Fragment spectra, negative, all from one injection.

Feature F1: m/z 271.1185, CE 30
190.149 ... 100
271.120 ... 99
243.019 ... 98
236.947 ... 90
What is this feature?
Ion formula C13H19O6-; adduct and structure open. This scan alone may not settle the call. Much of the strong signal is not assigned to this ion. The spectrum may be mixed. tR 21.3 min.

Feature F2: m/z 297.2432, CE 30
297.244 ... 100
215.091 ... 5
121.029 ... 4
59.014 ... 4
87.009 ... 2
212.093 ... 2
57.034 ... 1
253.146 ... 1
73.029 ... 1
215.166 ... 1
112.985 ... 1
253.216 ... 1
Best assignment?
C18H33O3-; most likely C18H34O3 as [M-H]-. No structure assigned. The spectrum may be mixed. tR 21.3 min.

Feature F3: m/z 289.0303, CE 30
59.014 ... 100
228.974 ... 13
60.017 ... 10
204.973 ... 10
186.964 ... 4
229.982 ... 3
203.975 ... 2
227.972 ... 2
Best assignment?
No formula scored well. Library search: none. The spectrum may be mixed. tR 21.3 min.

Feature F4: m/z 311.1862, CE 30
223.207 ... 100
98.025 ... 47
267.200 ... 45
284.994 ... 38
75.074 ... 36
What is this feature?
Ion formula C17H27O5-; adduct and structure open. The spectrum may be mixed. tR 21.3 min.

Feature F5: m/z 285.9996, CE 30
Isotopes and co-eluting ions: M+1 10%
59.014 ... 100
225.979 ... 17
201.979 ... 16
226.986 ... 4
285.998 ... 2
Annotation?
Losses from the precursor: C2H4O2 to 225.979. Formula candidates: C5H10N3O7P2- (90% of fragment height); C6H10ClN3O6P- (90% of fragment height). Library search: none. tR 21.3 min.

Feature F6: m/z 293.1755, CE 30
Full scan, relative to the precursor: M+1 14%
193.160 ... 100 "C13H21O-"
249.187 ... 49
293.176 ... 44 "C17H25O4- precursor"
192.115 ... 22 "C12H16O2-•"
126.857 ... 13
87.107 ... 11
149.814 ... 11
89.085 ... 10
What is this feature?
C17H25O4-; most likely C17H26O4 as [M-H]-. No structure assigned. This scan alone may not settle the call. (p = 0.71). tR 21.3 min.

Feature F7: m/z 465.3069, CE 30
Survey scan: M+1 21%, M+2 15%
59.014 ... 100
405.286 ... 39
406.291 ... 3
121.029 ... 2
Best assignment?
Losses from the precursor: C2H4O2 to 405.286. Formula candidates: C23H45O9- (87% of fragment height); C24H41N4O5- (87% of fragment height). Under C23H45O9-: peaks explained: 405.286 C21H41O7-, 59.014 C2H3O2-. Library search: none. tR 21.3 min.

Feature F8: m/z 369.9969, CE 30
59.014 ... 100 "C2H3O2-"
141.017 ... 42
287.994 ... 34 "C11H5F3NO3S-"
125.022 ... 29
Which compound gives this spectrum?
Best ion formula, uncertain: C13H6F6NO3S-. This scan alone may not settle the call. (p = 0.88) The spectrum may be mixed. tR 21.3 min.
Ranked candidates for C13H7F6NO3S [M-H]-: Batabulin, COc1ccc(NS(=O)(=O)c2c(F)c(F)c(F)c(F)c2F)cc1F, p=0.21; not listed, p=0.79

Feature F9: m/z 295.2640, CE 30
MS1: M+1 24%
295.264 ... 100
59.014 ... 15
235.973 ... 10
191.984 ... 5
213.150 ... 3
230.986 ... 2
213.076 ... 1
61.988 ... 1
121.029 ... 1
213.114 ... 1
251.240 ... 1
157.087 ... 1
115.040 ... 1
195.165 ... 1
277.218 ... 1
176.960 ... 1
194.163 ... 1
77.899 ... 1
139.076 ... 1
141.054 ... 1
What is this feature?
C19H35O2-; most likely C19H36O2 as [M-H]-. No structure assigned. tR 21.3 min.

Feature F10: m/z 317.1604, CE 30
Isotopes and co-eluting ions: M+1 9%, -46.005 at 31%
59.014 ... 100 "C2H3O2-"
78.988 ... 57
57.035 ... 47 "C3H5O-"
81.977 ... 44
Which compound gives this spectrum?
Best ion formula, uncertain: C15H25O7-. (p = 0.53). tR 21.3 min.

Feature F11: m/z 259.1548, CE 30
121.029 ... 100 "C7H5O2-"
87.009 ... 67 "C3H3O3-"
259.155 ... 53 "C13H23O5- precursor"
111.142 ... 33
Best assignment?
Best ion formula, uncertain: C13H23O5-. (p = 0.80) The spectrum may be mixed. tR 21.3 min.

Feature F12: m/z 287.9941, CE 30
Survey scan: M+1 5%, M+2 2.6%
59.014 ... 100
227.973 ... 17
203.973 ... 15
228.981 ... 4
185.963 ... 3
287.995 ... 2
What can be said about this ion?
Losses from the precursor: C2H4O2 to 227.973. Formula candidates: C8H8N3O5P2- (100% of fragment height). If right, neutral C8H9N3O5P2, [M-H]-. Under C8H8N3O5P2-: fragments: 227.973 C6H4N3O3P2-, 203.973 C4H4N3O3P2-, 59.014 C2H3O2-. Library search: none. tR 21.4 min.

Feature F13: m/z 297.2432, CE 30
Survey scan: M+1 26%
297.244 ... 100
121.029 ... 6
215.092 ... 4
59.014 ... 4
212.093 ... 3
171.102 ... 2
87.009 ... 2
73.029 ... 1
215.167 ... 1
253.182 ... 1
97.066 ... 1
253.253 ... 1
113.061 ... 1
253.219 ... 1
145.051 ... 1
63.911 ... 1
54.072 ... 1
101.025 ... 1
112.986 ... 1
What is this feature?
C18H33O3-; most likely C18H34O3 as [M-H]-. No structure assigned. tR 21.4 min.

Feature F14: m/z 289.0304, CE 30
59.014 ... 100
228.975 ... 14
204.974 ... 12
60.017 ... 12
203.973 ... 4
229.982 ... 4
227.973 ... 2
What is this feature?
Formula candidates: C9H9N2O9- (59% of fragment height). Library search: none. The spectrum may be mixed. tR 21.4 min.

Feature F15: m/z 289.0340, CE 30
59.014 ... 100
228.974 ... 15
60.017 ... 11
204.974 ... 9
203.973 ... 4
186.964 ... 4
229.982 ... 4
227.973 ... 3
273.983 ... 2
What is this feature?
No formula scored well. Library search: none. The spectrum may be mixed. tR 21.4 min.

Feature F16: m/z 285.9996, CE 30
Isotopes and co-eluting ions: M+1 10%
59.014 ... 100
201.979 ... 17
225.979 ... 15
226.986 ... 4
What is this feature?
Losses from the precursor: C2H4O2 to 225.979. Formula candidates: C5H10N3O7P2- (91% of fragment height); C6H10ClN3O6P- (91% of fragment height). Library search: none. tR 21.4 min.

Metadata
Organism: Caenorhabditis elegans
Mass spectrometer: Thermo Orbitrap ID-X Tribrid
Method: negative mode lipidomics, C18
Genotype: wild type
Time: day 1 adult
Medium: NGM plates with OP50, 51 mM NaCl
Material: whole worms (day 1 adults)
Sample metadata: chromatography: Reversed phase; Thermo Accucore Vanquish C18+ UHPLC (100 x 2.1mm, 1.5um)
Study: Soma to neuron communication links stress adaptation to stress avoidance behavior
